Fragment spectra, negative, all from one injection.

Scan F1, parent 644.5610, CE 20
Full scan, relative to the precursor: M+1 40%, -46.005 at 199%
598.5577; 100 C40H72NO2- (loss of CH2O2)
599.5535; 18
Annotation?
Best ion formula, uncertain: C41H74NO4-. Likely class: Phenols. This ion alone may not settle the call. (p = 0.89). Elutes at 6.0 min.

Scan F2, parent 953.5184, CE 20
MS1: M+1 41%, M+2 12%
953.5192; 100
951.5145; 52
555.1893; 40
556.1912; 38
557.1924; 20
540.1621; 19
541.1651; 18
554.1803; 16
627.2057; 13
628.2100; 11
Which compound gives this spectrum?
Not annotated. Elutes at 4.5 min.

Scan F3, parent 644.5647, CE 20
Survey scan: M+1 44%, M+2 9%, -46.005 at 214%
598.5549; 100 C40H72NO2- (loss of CH2O2)
136.1758; 9
598.6174; 6
598.6819; 6
367.1691; 5
What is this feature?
Best ion formula, uncertain: C41H74NO4-. (p = 0.64). Elutes at 6.0 min.

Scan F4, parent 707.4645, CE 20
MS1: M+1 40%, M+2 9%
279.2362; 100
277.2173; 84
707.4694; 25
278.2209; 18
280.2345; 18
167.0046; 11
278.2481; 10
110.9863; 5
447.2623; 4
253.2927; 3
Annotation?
Composition C40H68O8P-; not identified further. A better scan would help confirm this. Elutes at 3.7 min.

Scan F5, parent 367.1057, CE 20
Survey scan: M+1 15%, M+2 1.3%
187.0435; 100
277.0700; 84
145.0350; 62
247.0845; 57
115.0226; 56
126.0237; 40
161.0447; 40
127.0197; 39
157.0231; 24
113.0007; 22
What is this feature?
Losses from the precursor: C6H12O6 to 187.0435. Elutes at 0.3 min.

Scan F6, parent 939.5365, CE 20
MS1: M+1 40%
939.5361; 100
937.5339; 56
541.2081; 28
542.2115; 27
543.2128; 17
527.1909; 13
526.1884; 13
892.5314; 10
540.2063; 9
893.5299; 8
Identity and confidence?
Losses from the precursor: CH2O2 to 893.5299. Elutes at 5.2 min.

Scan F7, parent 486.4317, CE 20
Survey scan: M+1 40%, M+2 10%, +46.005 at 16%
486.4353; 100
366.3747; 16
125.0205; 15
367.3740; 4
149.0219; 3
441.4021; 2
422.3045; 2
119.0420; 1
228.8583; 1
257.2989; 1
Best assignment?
Composition C32H56NO2-; not identified further. A better scan would help confirm this. Elutes at 4.1 min.

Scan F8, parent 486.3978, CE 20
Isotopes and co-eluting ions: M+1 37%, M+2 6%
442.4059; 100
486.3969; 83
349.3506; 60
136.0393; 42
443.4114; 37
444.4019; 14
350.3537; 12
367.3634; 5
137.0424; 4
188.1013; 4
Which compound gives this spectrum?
Composition C31H52NO3-; not identified further. A better scan would help confirm this. Elutes at 4.4 min.

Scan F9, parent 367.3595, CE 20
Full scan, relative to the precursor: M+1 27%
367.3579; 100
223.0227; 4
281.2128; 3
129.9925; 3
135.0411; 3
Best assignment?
Composition C24H47O2-; not identified further. A better scan would help confirm this. Elutes at 4.7 min.

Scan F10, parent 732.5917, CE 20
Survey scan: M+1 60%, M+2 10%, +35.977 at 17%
732.5959; 100 C41H83NO7P- (precursor)
110.9848; 64 CH4O4P-
669.4790; 9
295.2690; 4
155.8712; 4
260.1107; 2
411.2698; 2
269.2511; 2
255.2261; 2
410.2477; 1
What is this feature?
Best ion formula, uncertain: C41H83NO7P-. (p = 0.56). Elutes at 4.6 min.

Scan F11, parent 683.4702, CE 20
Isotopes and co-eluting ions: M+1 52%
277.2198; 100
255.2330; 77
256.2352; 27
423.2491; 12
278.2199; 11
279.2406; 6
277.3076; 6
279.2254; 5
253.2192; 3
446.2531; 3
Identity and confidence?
Composition C38H68O8P-; not identified further. A better scan would help confirm this. Elutes at 3.8 min.

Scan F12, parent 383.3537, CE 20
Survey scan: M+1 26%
337.3478; 100 C23H45O- (loss of CH2O2)
383.3523; 55 C24H47O3- (precursor)
338.3523; 19
335.3352; 8
309.3056; 5
333.3201; 4
366.3467; 4
337.3823; 3
339.3474; 3
365.3357; 3
Best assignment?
Composition C24H47O3-; not identified further. Likely class: Fatty Acyls. A better scan would help confirm this. (p = 0.98). Elutes at 4.0 min.

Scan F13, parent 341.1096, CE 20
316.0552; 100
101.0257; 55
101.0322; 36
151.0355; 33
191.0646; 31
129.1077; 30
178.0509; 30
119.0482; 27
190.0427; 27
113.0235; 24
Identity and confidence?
Best ion formula, uncertain: C12H21O11-. A better scan would help confirm this. Some main peaks are unassigned, so the spectrum may be mixed. Elutes at 0.3 min.

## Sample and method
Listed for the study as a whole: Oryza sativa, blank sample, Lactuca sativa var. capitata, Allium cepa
Mass spectrometer: Waters Xevo G2 Q-Tof
Sample: tissue: leaf, stem; organism: Allium fistulosum
Data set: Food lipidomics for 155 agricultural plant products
